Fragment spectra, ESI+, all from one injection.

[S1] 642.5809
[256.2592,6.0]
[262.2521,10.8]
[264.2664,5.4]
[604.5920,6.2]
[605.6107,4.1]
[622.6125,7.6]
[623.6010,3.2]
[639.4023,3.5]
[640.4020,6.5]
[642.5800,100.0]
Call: A weak lead: Cer 42:5;O2, C42H75NO3, [M+H]+. Elutes at 13.1 min.

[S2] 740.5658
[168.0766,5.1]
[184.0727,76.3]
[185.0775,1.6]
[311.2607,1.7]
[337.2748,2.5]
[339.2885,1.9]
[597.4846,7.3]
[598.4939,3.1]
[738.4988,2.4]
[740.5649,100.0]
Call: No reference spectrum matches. Tentative formulas, best first: C40H79NNaO9+ (87% of fragment height). Elutes at 10.5 min.

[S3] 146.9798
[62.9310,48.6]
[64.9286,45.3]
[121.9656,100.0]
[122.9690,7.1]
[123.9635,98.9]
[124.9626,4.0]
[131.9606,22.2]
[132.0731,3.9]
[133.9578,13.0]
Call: Likely inorganic or metal-containing ion. (p = 0.80). Elutes at 13.1 min.

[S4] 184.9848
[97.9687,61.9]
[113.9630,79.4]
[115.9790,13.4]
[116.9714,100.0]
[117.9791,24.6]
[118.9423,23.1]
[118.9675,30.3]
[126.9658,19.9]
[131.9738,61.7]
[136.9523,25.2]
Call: Likely inorganic or metal-containing ion. (p = 0.80). Elutes at 13.3 min.

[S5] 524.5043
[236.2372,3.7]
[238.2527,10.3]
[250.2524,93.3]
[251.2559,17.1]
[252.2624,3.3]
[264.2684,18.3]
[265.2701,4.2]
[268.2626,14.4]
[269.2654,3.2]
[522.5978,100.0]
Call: The ion is C33H66NO3+. (p = 1.00). Elutes at 11.1 min.
Annotated peaks: 238.2527 C16H32N+; 250.2524 C17H32N+; 264.2684 C18H34N+; 268.2626 C17H34NO+

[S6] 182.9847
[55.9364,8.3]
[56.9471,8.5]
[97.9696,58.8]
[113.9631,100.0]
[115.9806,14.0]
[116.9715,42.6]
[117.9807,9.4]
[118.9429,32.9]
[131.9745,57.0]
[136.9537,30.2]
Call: Likely inorganic or metal-containing ion. (p = 0.80). Elutes at 13.4 min.

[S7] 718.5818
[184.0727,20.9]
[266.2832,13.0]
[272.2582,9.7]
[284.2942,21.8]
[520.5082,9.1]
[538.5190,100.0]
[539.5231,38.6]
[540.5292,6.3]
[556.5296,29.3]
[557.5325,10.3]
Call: Probably HexCer 34:0;O3, C40H79NO9, as [M+H]+. (p = 0.77). Elutes at 10.5 min.
Annotated peaks: 184.0727 C9H12O4+•; 266.2832 C18H36N+; 272.2582 C16H34NO2+; 284.2942 C18H38NO+; 520.5082 C34H66NO2+; 538.5190 C34H68NO3+; 556.5296 C34H70NO4+

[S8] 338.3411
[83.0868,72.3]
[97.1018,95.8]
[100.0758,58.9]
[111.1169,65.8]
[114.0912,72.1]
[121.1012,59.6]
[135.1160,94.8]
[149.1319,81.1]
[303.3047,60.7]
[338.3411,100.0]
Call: Ion C22H44NO+, likely [M+H]+ of C22H43NO; structure open. (p = 0.96). Elutes at 9.7 min.
Annotated peaks: 97.1018 C7H13+; 100.0758 C5H10NO+; 111.1169 C8H15+; 114.0912 C6H12NO+; 121.1012 C9H13+; 135.1160 C10H15+; 149.1319 C11H17+; 303.3047 C22H39+ loss of H2O + NH3; 338.3411 C22H44NO+ precursor

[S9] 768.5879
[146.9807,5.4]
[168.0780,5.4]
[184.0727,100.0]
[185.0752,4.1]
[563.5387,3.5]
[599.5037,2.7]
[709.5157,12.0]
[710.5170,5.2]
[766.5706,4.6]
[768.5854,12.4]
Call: Tentative composition C44H83NO7P+. Another ion of the same compound would help confirm this. (p = 0.67). Elutes at 9.5 min.
Annotated peaks: 168.0780 C5H15NO3P+; 184.0727 C5H15NO4P+; 709.5157 C41H74O7P+ loss of C3H9N; 768.5854 C44H83NO7P+ precursor

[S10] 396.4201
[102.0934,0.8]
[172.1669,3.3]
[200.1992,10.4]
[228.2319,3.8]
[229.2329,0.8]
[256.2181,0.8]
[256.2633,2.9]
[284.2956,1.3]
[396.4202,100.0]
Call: The ion is C26H54NO+. This scan alone may not settle the call. Elutes at 10.8 min.

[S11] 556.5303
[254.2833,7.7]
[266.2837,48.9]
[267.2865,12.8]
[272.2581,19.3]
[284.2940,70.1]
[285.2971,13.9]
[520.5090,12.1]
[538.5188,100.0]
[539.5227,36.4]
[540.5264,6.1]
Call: Probably Cer 34:0;O3, C34H69NO4, as [M+H]+. (p = 0.87). Elutes at 11.3 min.
Annotated peaks: 254.2833 C17H36N+; 266.2837 C18H36N+; 272.2581 C16H34NO2+; 284.2940 C18H38NO+; 520.5090 C34H66NO2+ loss of 2 H2O; 538.5188 C34H68NO3+ loss of H2O

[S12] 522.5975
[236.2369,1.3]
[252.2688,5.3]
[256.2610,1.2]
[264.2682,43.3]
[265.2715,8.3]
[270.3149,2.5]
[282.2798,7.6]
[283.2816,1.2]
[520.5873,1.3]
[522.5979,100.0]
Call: Tentative composition C36H76N+. Elutes at 11.4 min.

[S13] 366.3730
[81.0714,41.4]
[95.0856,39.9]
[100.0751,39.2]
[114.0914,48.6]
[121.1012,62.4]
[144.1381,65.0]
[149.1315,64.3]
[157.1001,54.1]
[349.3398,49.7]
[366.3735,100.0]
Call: Probably FA 24:1 amide, C24H47NO, as [M+H]+. Elutes at 10.3 min.

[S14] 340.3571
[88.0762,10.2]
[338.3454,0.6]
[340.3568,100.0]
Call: Ion C22H46NO+, likely [M+H]+ of C22H45NO; structure open. (p = 0.98). Elutes at 10.0 min.
Annotated peaks: 88.0762 C4H10NO+; 340.3568 C22H46NO+ precursor
Structure candidates for C22H45NO [M+H]+, most likely first: 11% N-octadecylbutanamide, CCCCCCCCCCCCCCCCCCNC(=O)CCC; 6% 4-octadecylmorpholine, CCCCCCCCCCCCCCCCCCN1CCOCC1; 3% 2-methyl-N-octadecylpropanamide, CCCCCCCCCCCCCCCCCCNC(=O)C(C)C; 80% not listed

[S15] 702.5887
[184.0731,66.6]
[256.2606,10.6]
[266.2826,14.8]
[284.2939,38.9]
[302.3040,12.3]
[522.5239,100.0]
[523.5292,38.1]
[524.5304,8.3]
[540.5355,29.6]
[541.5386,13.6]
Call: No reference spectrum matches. No confident formula. Mass differences fit C6H10O5 to 540.5355, C6H12O6 to 522.5239. Elutes at 10.7 min.

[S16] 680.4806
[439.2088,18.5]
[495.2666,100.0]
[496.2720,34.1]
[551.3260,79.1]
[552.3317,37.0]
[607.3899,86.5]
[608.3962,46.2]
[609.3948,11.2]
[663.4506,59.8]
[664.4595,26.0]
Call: [M+NH4]+ of C42H63O4P, probably Tris(2,4-di-tert-butylphenyl)phosphate, CC(C)(C)c1ccc(OP(=O)(Oc2ccc(C(C)(C)C)cc2C(C)(C)C)Oc2ccc(C(C)(C)C)cc2C(C)(C)C)c(C(C)(C)C)c1. (p = 0.80). Elutes at 11.8 min.
Annotated peaks: 495.2666 C30H40O4P+; 551.3260 C34H48O4P+; 607.3899 C38H56O4P+ loss of C4H11N; 608.3962 C38H57O4P+•; 663.4506 C42H64O4P+ loss of NH3; 664.4595 C42H65O4P+•
Structure candidates for C42H63O4P [M+NH4]+, most likely first: 80% Tris(2,4-di-tert-butylphenyl)phosphate, CC(C)(C)c1ccc(OP(=O)(Oc2ccc(C(C)(C)C)cc2C(C)(C)C)Oc2ccc(C(C)(C)C)cc2C(C)(C)C)c(C(C)(C)C)c1; 20% not listed

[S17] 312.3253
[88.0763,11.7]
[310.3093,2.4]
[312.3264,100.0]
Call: Ion C20H42NO+, likely [M+H]+ of C20H41NO; structure open. (p = 0.88). Elutes at 9.4 min.
Annotated peaks: 88.0763 C4H10NO+; 312.3264 C20H42NO+ precursor
Structure candidates for C20H41NO [M+H]+, most likely first: 20% 4-hexadecylmorpholine, CCCCCCCCCCCCCCCCN1CCOCC1; 80% not listed

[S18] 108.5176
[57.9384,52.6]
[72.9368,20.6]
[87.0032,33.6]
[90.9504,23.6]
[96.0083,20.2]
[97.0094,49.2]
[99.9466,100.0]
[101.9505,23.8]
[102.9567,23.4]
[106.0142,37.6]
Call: Likely inorganic or metal-containing ion. This scan alone may not settle the call. (p = 0.71). Elutes at 13.3 min.

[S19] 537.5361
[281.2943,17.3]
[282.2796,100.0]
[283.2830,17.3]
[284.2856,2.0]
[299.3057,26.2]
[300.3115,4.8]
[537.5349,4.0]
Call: [M+H]+ of C34H68N2O2; a weak lead is N-[2-(hexadecanoylamino)ethyl]hexadecanamide, CCCCCCCCCCCCCCCC(=O)NCCNC(=O)CCCCCCCCCCCCCCC or something close to it. Likely class: Fatty Acyls. (p = 0.68). Elutes at 12.0 min.
Annotated peaks: 281.2943 C18H37N2+; 282.2796 C18H36NO+; 299.3057 C18H39N2O+; 537.5349 C34H69N2O2+ precursor
Structure candidates for C34H68N2O2 [M+H]+, most likely first: 68% N-[2-(hexadecanoylamino)ethyl]hexadecanamide, CCCCCCCCCCCCCCCC(=O)NCCNC(=O)CCCCCCCCCCCCCCC; 32% not listed

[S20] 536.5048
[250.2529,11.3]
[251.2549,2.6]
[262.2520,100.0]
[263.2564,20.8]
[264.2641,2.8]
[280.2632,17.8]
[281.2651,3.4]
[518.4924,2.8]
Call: A weak lead: Cer 34:2;O2, C34H65NO3, [M+H]+. (p = 0.54). Elutes at 10.9 min.
Annotated peaks: 250.2529 C17H32N+; 262.2520 C18H32N+; 280.2632 C18H34NO+

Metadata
Source given for the study: food metagenome
Acquired on: maXis
Study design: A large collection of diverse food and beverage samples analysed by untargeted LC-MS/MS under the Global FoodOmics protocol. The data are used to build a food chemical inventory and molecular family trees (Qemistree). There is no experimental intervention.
Material: rabbit ear (ear cross section)
Method: dilution 5x
Study: GFOP - subsets - Qemistree
